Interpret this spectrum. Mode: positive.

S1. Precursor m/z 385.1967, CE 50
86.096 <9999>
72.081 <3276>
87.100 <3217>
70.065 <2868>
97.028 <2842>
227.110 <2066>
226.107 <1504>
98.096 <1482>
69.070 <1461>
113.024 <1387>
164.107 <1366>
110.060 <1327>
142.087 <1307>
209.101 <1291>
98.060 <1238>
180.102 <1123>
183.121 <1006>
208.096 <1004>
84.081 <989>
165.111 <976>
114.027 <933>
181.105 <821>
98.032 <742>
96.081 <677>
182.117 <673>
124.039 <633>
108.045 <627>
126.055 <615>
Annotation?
Fragments with one fitting formula: 164.107 C10H14NO+, 142.087 C7H12NO2+, 126.055 C6H8NO2+, 124.039 C6H6NO2+, 110.060 C6H8NO+, 108.045 C6H6NO+, 98.096 C6H12N+, 98.060 C5H8NO+, 97.028 C5H5O2+, 96.081 C6H10N+, 86.096 C5H12N+, 84.081 C5H10N+, 72.081 C4H10N+, 70.065 C4H8N+, 69.070 C5H9+. Commonly read as 86.096 (leucine or isoleucine immonium), 70.065 (proline immonium), though other structures fit. No formula scored well. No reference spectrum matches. Eluted at 107 s.

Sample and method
Organism: Escherichia coli
Mass spectrometer: Thermo Orbitrap Exploris 240
Time: 0 h
Strain: clinical isolate
Material: culture supernatant
Dose: 4x MIC
Study: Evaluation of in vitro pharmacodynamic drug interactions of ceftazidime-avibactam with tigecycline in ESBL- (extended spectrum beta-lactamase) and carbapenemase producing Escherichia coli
